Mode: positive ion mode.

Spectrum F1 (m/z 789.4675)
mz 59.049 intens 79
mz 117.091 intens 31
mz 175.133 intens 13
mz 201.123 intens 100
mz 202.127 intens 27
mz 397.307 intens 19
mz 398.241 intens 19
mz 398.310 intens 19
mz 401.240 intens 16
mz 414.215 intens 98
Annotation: By mass alone: 117.091 C6H13O2+, 59.049 C3H7O+. Observed at 12.2 min.

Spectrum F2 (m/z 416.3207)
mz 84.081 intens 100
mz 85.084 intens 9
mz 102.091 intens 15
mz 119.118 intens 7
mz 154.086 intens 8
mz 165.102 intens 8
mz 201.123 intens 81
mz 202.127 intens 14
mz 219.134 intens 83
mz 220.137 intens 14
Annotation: By mass alone: 165.102 C9H13N2O+, 154.086 C8H12NO2+, 119.118 C5H15N2O+, 102.091 C5H12NO+, 84.081 C5H10N+. Possible markers: 84.081 (lysine or pipecolate immonium). Observed at 12.4 min.

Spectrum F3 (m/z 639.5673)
mz 70.065 intens 24 C4H8N+
mz 115.087 intens 100 C5H11N2O+
mz 347.306 intens 6 C22H39N2O+
mz 351.301 intens 12 C21H39N2O2+
mz 365.316 intens 31 C22H41N2O2+
mz 369.311 intens 8 C21H41N2O3+
mz 379.332 intens 17 C23H43N2O2+
mz 383.327 intens 21 C22H43N2O3+
mz 397.343 intens 10 C23H45N2O3+
mz 639.568 intens 9 precursor
Annotation: Tentatively CCCCCCCCCCCCCC(=O)OC(CCCCCCCCCC)CCCCCCCC(=O)NC(CCCN)C(=O)O or a related isomer (C38H74N2O5, [M+H]+). Class: Carboxylic acids and derivatives. Confidence 0.52. Observed at 12.8 min.

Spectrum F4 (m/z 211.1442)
mz 70.065 intens 7 C4H8N+
mz 86.096 intens 3 C5H12N+
mz 98.060 intens 1 C5H8NO+
mz 169.076 intens 2
mz 169.097 intens 1 C8H13N2O2+ loss of C3H6
mz 170.096 intens 2
mz 171.099 intens 1
mz 171.113 intens 1 C8H15N2O2+ loss of C3H4
mz 183.149 intens 5 C10H19N2O+ loss of CO
mz 211.144 intens 100 precursor
Annotation: Tentatively Cyclo(proline-leucine), CC(C)CC1NC(=O)C2CCCN2C1=O or a related isomer (C11H18N2O2, [M+H]+). Confidence 0.57. Observed at 12.8 min.
Chance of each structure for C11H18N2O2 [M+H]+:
  Cyclo(proline-leucine), CC(C)CC1NC(=O)C2CCCN2C1=O, p=0.42
  none of these, p=0.58

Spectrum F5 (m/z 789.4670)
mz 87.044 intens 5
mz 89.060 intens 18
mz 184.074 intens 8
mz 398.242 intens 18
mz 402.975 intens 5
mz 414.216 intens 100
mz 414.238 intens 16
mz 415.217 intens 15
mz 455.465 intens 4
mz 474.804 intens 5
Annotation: By mass alone: 89.060 C4H9O2+, 87.044 C4H7O2+. Possible markers: 89.060 (polyethylene glycol unit). Observed at 12.9 min.

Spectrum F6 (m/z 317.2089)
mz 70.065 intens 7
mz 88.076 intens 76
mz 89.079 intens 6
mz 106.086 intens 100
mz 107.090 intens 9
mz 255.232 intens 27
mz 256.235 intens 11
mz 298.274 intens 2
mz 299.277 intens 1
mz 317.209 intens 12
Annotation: Composition C18H30NaO3+; not identified further. This ion alone may not settle the call. Some main peaks are unassigned, so the spectrum may be mixed. Observed at 13.1 min.

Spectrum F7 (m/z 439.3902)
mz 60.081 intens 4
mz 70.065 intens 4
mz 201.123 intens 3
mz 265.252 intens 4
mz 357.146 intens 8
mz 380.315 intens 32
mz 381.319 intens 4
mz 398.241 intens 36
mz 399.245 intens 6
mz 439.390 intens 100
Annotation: By mass alone: 70.065 C4H8N+, 60.081 C3H10N+. Observed at 13.6 min.

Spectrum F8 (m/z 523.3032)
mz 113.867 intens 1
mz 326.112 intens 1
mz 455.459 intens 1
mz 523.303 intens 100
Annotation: Composition C27H48KO7+; not identified further. This ion alone may not settle the call. Observed at 13.7 min.

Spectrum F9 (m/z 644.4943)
mz 87.044 intens 7 C4H7O2+
mz 89.060 intens 100 C4H9O2+
mz 130.086 intens 3
mz 131.070 intens 3
mz 133.086 intens 88 C6H13O3+
mz 134.089 intens 4
mz 177.112 intens 19 C8H17O4+
mz 201.123 intens 5
mz 221.138 intens 4 C10H21O5+
mz 459.280 intens 10 C20H43O11+
Annotation: C32H70NO11+; most likely C32H66O11 as [M+NH4]+. No structure assigned. Class: Organooxygen compounds. Confidence 0.90. Observed at 13.9 min.
Chance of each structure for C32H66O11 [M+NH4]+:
  CCCCCCCCCCCCOCCOCCOCCOCCOCCOCCOCCOCCOCCOCCO, p=0.37
  CC(C)CC(C)CC(CC(C)C)OCCOCCOCCOCCOCCOCCOCCOCCOCCOCCO, p=0.06
  CCCCCCCCCCC(C)OCCOCCOCCOCCOCCOCCOCCOCCOCCOCCO (in silico), p=0.04
  none of these, p=0.53

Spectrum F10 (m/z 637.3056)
mz 57.070 intens 2
mz 239.047 intens 2
mz 337.023 intens 9 C11H15O8P2+
mz 393.086 intens 21 C15H23O8P2+
mz 469.118 intens 7 C21H27O8P2+
mz 525.180 intens 50 C25H35O8P2+
mz 526.184 intens 7
mz 581.242 intens 100 C29H43O8P2+ loss of C4H8
mz 582.245 intens 17
mz 637.305 intens 11 precursor
Annotation: Best ion formula, uncertain: C33H51O8P2+. Confidence 0.58. Observed at 14.5 min.
Chance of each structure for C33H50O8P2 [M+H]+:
  CC(C)(C)c1ccc(OP2(=O)OCC3(CO2)COP(=O)(Oc2ccc(C(C)(C)C)cc2C(C)(C)C)OC3)c(C(C)(C)C)c1, p=0.47
  none of these, p=0.53

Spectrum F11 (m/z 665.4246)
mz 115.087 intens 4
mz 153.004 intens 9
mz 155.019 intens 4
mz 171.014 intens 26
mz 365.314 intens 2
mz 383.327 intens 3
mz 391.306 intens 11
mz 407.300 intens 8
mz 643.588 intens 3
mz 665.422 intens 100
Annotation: By mass alone: 115.087 C5H11N2O+. Observed at 15.5 min.

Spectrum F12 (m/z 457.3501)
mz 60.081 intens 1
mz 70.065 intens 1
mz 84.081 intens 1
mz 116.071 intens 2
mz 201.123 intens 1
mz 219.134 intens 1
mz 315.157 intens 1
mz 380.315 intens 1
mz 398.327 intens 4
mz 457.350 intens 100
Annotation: By mass alone: 116.071 C5H10NO2+, 84.081 C5H10N+, 70.065 C4H8N+, 60.081 C3H10N+. Possible markers: 84.081 (lysine or pipecolate immonium), 70.065 (proline immonium). Observed at 15.9 min.

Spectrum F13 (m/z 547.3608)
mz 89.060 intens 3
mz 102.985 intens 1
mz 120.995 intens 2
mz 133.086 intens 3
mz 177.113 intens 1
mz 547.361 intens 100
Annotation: By mass alone: 133.086 C6H13O3+, 89.060 C4H9O2+. Possible markers: 133.086 (polyethylene glycol unit), 89.060 (polyethylene glycol unit). Observed at 16.0 min.

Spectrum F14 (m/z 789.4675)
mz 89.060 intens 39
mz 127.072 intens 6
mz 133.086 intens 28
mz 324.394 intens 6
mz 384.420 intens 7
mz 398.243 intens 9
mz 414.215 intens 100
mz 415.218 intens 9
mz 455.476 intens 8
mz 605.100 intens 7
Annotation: By mass alone: 133.086 C6H13O3+, 89.060 C4H9O2+. Possible markers: 133.086 (polyethylene glycol unit), 89.060 (polyethylene glycol unit). Observed at 16.1 min.

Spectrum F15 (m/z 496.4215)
mz 89.060 intens 100
mz 133.086 intens 86
mz 140.023 intens 7
mz 177.112 intens 31
mz 195.123 intens 9 C8H19O5+
mz 239.150 intens 7 C10H23O6+
mz 267.326 intens 6
mz 283.175 intens 83 C12H27O7+
mz 374.730 intens 6
mz 455.314 intens 23
Annotation: C26H58NO7+; most likely C26H54O7 as [M+NH4]+. No structure assigned. Confidence 0.89. Observed at 16.1 min.
Chance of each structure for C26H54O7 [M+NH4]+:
  3,6,9,12,15,18-Hexaoxadotriacontan-1-ol, CCCCCCCCCCCCCCOCCOCCOCCOCCOCCOCCO, p=0.30
  CCCCCCCCCCCCC(C)OCCOCCOCCOCCOCCOCCO (in silico), p=0.07
  none of these, p=0.63

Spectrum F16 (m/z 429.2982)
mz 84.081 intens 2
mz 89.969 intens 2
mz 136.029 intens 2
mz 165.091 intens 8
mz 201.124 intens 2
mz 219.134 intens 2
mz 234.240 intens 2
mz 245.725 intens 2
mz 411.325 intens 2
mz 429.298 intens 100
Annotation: By mass alone: 165.091 C10H13O2+, 84.081 C5H10N+. Possible markers: 84.081 (lysine or pipecolate immonium). Observed at 16.1 min.

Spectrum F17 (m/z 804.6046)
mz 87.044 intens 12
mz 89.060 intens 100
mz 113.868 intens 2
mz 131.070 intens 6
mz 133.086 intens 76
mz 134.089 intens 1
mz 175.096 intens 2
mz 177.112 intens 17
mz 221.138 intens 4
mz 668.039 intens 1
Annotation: By mass alone: 133.086 C6H13O3+, 131.070 C6H11O3+, 89.060 C4H9O2+, 87.044 C4H7O2+. Possible markers: 133.086 (polyethylene glycol unit), 89.060 (polyethylene glycol unit). Observed at 16.4 min.

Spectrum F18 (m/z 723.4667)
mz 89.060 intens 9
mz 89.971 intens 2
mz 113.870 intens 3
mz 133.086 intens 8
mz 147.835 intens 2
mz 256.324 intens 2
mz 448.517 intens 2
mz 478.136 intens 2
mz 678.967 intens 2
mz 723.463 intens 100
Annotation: By mass alone: 133.086 C6H13O3+, 89.060 C4H9O2+. Possible markers: 133.086 (polyethylene glycol unit), 89.060 (polyethylene glycol unit). Observed at 16.4 min.

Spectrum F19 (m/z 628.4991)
mz 57.070 intens 2
mz 87.044 intens 5 C4H7O2+
mz 89.060 intens 100 C4H9O2+
mz 133.086 intens 79 C6H13O3+
mz 134.089 intens 2
mz 177.112 intens 18 C8H17O4+
mz 221.138 intens 4
mz 283.175 intens 2
mz 327.201 intens 5 C14H31O8+
mz 415.253 intens 12 C18H39O10+
Annotation: Tentatively CCCCCCCCCCCCCCOCCOCCOCCOCCOCCOCCOCCOCCOCCO or a related isomer (C32H66O10, [M+NH4]+). Class: Organooxygen compounds. Confidence 0.52. Observed at 16.8 min.
Chance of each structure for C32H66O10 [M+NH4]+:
  CCCCCCCCCCCCCCOCCOCCOCCOCCOCCOCCOCCOCCOCCO, p=0.38
  none of these, p=0.62

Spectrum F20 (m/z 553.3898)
mz 263.198 intens 5 C15H28NaO2+
mz 313.180 intens 100 C15H30NaO3S+
mz 314.183 intens 8
mz 354.207 intens 1
mz 553.390 intens 16 precursor
Annotation: C30H58NaO5S+; most likely C30H58O5S as [M+Na]+. No structure assigned. Confidence 0.71. Observed at 16.9 min.
Chance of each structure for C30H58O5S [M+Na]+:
  Didodecyl 3,3'-sulphinylbispropionate, CCCCCCCCCCCCOC(=O)CC[S+]([O-])CCC(=O)OCCCCCCCCCCCC, p=0.21
  none of these, p=0.79

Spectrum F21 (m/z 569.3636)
mz 89.060 intens 100
mz 89.971 intens 10
mz 113.869 intens 11
mz 133.086 intens 79
mz 140.016 intens 10
mz 177.112 intens 10
mz 329.154 intens 35 C15H30KO3S+
mz 371.226 intens 29 C20H35O4S+
mz 431.989 intens 9
mz 455.481 intens 12
Annotation: Likely CCCCCCCCCCCCOC(=O)CCSCCC(=O)OCCCCCCC(O)CCCCC or a close isomer (C30H58O5S, [M+K]+). Class: Carboxylic acids and derivatives. This ion alone may not settle the call. Confidence 0.76. Observed at 16.9 min.

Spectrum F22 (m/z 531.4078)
mz 57.070 intens 11 C4H9+
mz 69.070 intens 6 C5H9+
mz 71.086 intens 9 C5H11+
mz 73.028 intens 14 C3H5O2+
mz 77.006 intens 3
mz 85.101 intens 7 C6H13+
mz 97.101 intens 7 C7H13+
mz 105.001 intens 100 C3H5O2S+
mz 111.117 intens 4 C8H15+
mz 345.209 intens 8 C18H33O4S+
Annotation: Likely CCCCCCCCCCCCOC(=O)CCSCCC(=O)OCCCCCCC(O)CCCCC or a close isomer (C30H58O5S, [M+H]+). Class: Carboxylic acids and derivatives. Confidence 0.87. Observed at 17.0 min.
Chance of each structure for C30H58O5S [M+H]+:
  Didodecyl 3,3'-sulphinylbispropionate, CCCCCCCCCCCCOC(=O)CC[S+]([O-])CCC(=O)OCCCCCCCCCCCC, p=0.30
  CCCCCCCCCCCCOC(=O)CCSCCC(=O)OCCCCCCC(O)CCCCC, p=0.05
  CCCCCCCCCCCCOC(=O)CCSCC(O)C(=O)OCCCCCCCCCCCC, p=0.04
  CC(C)CCCCCCCCCOC(=O)CC[S+]([O-])CCC(=O)OCCCCCCCCCC(C)C (in silico), p=0.03
  CCCCCCCCCCCCOC(=O)CCSCCC(=O)OCCCCCCCCCCCCO (in silico), p=0.03
  none of these, p=0.55

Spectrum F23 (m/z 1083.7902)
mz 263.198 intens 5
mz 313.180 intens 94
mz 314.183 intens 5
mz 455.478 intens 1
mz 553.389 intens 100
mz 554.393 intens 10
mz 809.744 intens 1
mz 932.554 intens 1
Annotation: Best ion formula, uncertain: C60H116NaO10S2+. This ion alone may not settle the call. Some main peaks are unassigned, so the spectrum may be mixed. Observed at 17.2 min.

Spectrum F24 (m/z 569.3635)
mz 89.060 intens 19
mz 133.086 intens 13
mz 243.306 intens 3
mz 279.193 intens 6
mz 329.154 intens 50 C15H30KO3S+
mz 329.175 intens 5
mz 332.288 intens 3
mz 371.227 intens 3
mz 405.084 intens 3
mz 569.361 intens 100 precursor
Annotation: Likely CCCCCCCCCCCCOC(=O)CCSCCC(=O)OCCCCCCC(O)CCCCC or a close isomer (C30H58O5S, [M+K]+). Class: Carboxylic acids and derivatives. This ion alone may not settle the call. Confidence 0.73. Observed at 17.3 min.

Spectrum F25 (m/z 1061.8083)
mz 89.970 intens 6
mz 97.101 intens 7 C7H13+
mz 105.001 intens 100 C3H5O2S+
mz 345.209 intens 22 C18H33O4S+
mz 396.939 intens 6
mz 398.241 intens 39
mz 399.245 intens 10
mz 611.812 intens 6
mz 809.746 intens 8
mz 1049.063 intens 6
Annotation: Likely CCCCCCCCCCCCOC(=O)CCSCCC(=O)OCCCCCCC(O)CCCCC or a close isomer (C30H58O5S, [2M+H]+). This ion alone may not settle the call. Confidence 0.78. Observed at 17.3 min.

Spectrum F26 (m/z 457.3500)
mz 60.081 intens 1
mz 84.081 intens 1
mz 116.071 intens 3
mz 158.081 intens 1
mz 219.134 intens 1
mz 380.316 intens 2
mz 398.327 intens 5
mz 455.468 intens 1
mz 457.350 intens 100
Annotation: By mass alone: 158.081 C7H12NO3+, 116.071 C5H10NO2+, 84.081 C5H10N+, 60.081 C3H10N+. Observed at 17.3 min.

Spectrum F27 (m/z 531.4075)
mz 57.070 intens 14 C4H9+
mz 69.070 intens 6 C5H9+
mz 71.086 intens 13 C5H11+
mz 73.028 intens 17 C3H5O2+
mz 83.085 intens 6 C6H11+
mz 85.101 intens 8 C6H13+
mz 97.101 intens 7 C7H13+
mz 105.000 intens 100 C3H5O2S+
mz 111.117 intens 6 C8H15+
mz 345.209 intens 6 C18H33O4S+
Annotation: Likely CCCCCCCCCCCCOC(=O)CCSCCC(=O)OCCCCCCC(O)CCCCC or a close isomer (C30H58O5S, [M+H]+). Confidence 0.85. Observed at 18.4 min.
Chance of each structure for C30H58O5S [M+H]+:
  Didodecyl 3,3'-sulphinylbispropionate, CCCCCCCCCCCCOC(=O)CC[S+]([O-])CCC(=O)OCCCCCCCCCCCC, p=0.30
  CCCCCCCCCCCCOC(=O)CCSCCC(=O)OCCCCCCC(O)CCCCC, p=0.05
  CCCCCCCCCCCCOC(=O)CCSCC(O)C(=O)OCCCCCCCCCCCC, p=0.04
  CC(C)CCCCCCCCCOC(=O)CC[S+]([O-])CCC(=O)OCCCCCCCCCC(C)C (in silico), p=0.03
  CCCCCCCCCCCCOC(=O)CCSCCC(=O)OCCCCCCCCCCCCO (in silico), p=0.03
  none of these, p=0.55

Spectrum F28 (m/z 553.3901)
mz 263.198 intens 5 C15H28NaO2+
mz 313.181 intens 100 C15H30NaO3S+
mz 314.184 intens 10
mz 553.384 intens 13 precursor
Annotation: C30H58NaO5S+; most likely C30H58O5S as [M+Na]+. No structure assigned. Confidence 0.71. Observed at 18.8 min.
Chance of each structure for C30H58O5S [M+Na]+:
  Didodecyl 3,3'-sulphinylbispropionate, CCCCCCCCCCCCOC(=O)CC[S+]([O-])CCC(=O)OCCCCCCCCCCCC, p=0.21
  none of these, p=0.79

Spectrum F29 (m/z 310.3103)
mz 69.070 intens 11 C5H9+
mz 81.070 intens 11 C6H9+
mz 83.086 intens 11 C6H11+
mz 95.086 intens 11 C7H11+
mz 97.101 intens 15 C7H13+
mz 111.117 intens 10 C8H15+
mz 135.117 intens 10 C10H15+
mz 275.273 intens 26 C20H35+ loss of H2O + NH3
mz 293.284 intens 29 C20H37O+ loss of NH3
mz 310.310 intens 100 precursor
Annotation: C20H40NO+; most likely C20H39NO as [M+H]+. No structure assigned. Confidence 0.79. Observed at 18.9 min.

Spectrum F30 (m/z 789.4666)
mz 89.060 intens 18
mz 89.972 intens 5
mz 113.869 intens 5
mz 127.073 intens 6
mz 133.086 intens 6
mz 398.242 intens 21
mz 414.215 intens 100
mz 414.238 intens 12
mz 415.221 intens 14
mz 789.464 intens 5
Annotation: By mass alone: 133.086 C6H13O3+, 89.060 C4H9O2+. Possible markers: 89.060 (polyethylene glycol unit). Observed at 19.1 min.

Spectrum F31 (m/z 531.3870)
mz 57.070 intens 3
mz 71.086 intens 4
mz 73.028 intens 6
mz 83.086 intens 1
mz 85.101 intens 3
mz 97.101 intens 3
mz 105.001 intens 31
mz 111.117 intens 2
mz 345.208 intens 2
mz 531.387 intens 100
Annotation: Formula candidates: C33H55O3S+, score 0.77. Top candidate: [M+H]+ of C33H54O3S. Assuming C33H55O3S+: peaks explained: 111.117 C8H15+, 105.001 C3H5O2S+, 97.101 C7H13+, 85.101 C6H13+, 83.086 C6H11+, 73.028 C3H5O2+, 71.086 C5H11+, 57.070 C4H9+. Observed at 19.4 min.

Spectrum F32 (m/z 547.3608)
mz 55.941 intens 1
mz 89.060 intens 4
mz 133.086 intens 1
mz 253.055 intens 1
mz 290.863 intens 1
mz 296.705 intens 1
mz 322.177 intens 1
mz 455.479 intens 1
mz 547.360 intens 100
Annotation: By mass alone: 133.086 C6H13O3+, 89.060 C4H9O2+. Possible markers: 133.086 (polyethylene glycol unit), 89.060 (polyethylene glycol unit). Observed at 19.4 min.

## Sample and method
Sample origin: Micromonospora chokoriensis
Instrument: Q Exactive
Study design: Micromonospora chokoriensis strains were grown on A1 agar and extracted to look for desferrioxamine and ferrioxamine siderophores.
Sample metadata: method: Q Exactive; medium: A1 agar; extract: Bligh and Dyer extraction, lower layer, methanol reconstituted
Title: Micromonospora DesFerrioxamines
